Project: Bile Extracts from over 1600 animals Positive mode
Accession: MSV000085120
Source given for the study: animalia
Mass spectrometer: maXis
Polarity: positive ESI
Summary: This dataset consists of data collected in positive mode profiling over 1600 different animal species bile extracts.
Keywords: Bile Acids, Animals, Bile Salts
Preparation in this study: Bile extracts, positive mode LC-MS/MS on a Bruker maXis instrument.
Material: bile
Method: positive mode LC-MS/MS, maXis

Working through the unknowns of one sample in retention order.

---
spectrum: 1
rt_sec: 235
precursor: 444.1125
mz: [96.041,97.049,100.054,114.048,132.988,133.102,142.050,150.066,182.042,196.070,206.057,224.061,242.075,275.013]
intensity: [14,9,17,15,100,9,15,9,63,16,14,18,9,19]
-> Fragments with one fitting formula: 133.102 C10H13+, 97.049 C3H5N4+.

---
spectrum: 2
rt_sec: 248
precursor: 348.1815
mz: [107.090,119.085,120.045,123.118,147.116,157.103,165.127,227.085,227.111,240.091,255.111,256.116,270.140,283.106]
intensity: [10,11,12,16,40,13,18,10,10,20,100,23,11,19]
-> Fragments with one fitting formula: 123.118 C9H15+, 119.085 C9H11+.

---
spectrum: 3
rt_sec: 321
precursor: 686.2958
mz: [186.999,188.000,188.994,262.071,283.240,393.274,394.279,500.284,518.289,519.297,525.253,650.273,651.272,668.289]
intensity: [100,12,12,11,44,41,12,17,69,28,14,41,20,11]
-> Neutral losses: H2O to 668.289, 2 H2O to 650.273.

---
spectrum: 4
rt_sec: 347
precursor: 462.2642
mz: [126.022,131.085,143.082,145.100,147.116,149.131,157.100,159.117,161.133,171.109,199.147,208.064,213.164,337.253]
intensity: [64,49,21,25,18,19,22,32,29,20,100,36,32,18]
assignment: ["C2H8NO3S+","C10H11+",null,"C11H13+","C11H15+","C11H17+","C12H13+","C12H15+","C12H17+",null,"C15H19+","C7H14NO4S+","C16H21+",null]
-> Tentative composition C26H40NO4S+. Estimated probability 0.64.

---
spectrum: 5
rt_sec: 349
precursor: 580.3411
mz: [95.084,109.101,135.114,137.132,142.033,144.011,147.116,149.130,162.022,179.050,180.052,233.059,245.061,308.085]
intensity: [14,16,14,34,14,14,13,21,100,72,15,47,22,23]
assignment: ["C7H11+","C8H13+",null,"C10H17+","C6H8NOS+","C5H6NO2S+","C11H15+",null,"C5H8NO3S+","C13H7O+",null,null,null,null]
-> [M+H]+ of C30H49N3O6S; a weak lead is CC(C)=CCCC(C)=CCCC(C)=CCCC(C)=CCSCC(NC(=O)CCC(N)C(=O)O)C(=O)NCC(=O)O or something close to it. Class: Carboxylic acids and derivatives. Estimated probability 0.59.
Structure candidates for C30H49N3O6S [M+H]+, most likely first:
CC(C)=CCCC(C)=CCCC(C)=CCCC(C)=CCSCC(NC(=O)CCC(N)C(=O)O)C(=O)NCC(=O)O, p=59%
CC(C)=CCCC(C)=CCCC(C)=CCCC(C)=CCNC(CCC(=O)NC(CS)C(=O)NCC(=O)O)C(=O)O, p=9%
other, p=32%

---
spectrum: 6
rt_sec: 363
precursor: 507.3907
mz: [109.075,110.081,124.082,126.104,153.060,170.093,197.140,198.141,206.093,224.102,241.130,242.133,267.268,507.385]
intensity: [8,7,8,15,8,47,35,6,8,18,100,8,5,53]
assignment: ["C6H9N2+",null,null,null,null,"C7H12N3O2+","C9H17N4O+",null,"C10H12N3O2+","C10H14N3O3+","C10H17N4O3+",null,"C18H35O+","C28H51N4O4+ precursor"]
-> Likely CCCCCCCCCCCCCCCCCC(=O)NCCC(=O)NC(Cc1cncn1C)C(=O)O or a close isomer (C28H50N4O4, [M+H]+). Class: Carboxylic acids and derivatives. Estimated probability 0.74.
Structure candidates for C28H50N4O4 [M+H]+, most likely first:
CCCCCCCCCCCCCCCCCC(=O)NCCC(=O)NC(Cc1cncn1C)C(=O)O, p=74%
other, p=26%

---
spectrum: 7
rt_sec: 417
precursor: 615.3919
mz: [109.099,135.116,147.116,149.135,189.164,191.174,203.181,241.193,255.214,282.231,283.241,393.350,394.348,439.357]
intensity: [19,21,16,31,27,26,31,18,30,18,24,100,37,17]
assignment: [null,"C10H15+","C11H15+",null,"C14H21+",null,"C15H23+","C18H25+",null,null,"C21H31+","C29H45+",null,"C30H47O2+"]
-> Tentative composition C36H55O8+. This scan alone may not settle the call. Estimated probability 0.75.

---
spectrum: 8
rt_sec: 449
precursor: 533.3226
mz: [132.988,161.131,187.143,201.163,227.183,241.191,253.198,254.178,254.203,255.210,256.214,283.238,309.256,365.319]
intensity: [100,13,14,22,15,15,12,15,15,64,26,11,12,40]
assignment: ["C2HN2O5+","C12H17+","C9H19N2O2+","C15H21+","C14H27S+","C13H25N2O2+","C16H29S+",null,null,"C19H27+",null,"C16H31N2O2+",null,"C22H41N2O2+"]
-> Tentative composition C26H49N2O7S+. Another ion of the same compound would help confirm this. Estimated probability 0.57.
